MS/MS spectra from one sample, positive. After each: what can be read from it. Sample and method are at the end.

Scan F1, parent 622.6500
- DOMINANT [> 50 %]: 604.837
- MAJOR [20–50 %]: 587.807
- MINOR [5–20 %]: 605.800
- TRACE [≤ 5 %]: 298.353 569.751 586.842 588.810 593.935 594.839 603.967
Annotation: Ion formula probably C41H84NO2+. A better scan would help confirm this. RT = 3996 s

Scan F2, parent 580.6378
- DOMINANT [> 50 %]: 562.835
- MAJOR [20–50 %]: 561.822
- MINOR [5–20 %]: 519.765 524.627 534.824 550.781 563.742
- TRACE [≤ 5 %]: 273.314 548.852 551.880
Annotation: Composition C39H82NO+; not identified further. A better scan would help confirm this. RT = 4000 s

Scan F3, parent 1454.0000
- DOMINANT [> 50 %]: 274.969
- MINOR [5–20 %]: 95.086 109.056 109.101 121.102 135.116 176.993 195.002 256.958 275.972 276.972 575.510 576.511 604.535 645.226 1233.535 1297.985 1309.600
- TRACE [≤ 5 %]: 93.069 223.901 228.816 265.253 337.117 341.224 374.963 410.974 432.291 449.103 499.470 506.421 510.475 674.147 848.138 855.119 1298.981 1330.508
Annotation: Tentatively the lipid CL 70:4 (C79H146O17P2, [M+Na]+). What was isolated is the M+2 isotope of that ion. RT = 4002 s

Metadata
Organism or sample type: Homo sapiens
Mass spectrometer: LTQ Orbitrap Velos
Treatment: mock infection
Material: primary human airway epithelial cells
Method: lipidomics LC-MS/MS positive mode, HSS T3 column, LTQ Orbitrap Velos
Time: 24 h
Data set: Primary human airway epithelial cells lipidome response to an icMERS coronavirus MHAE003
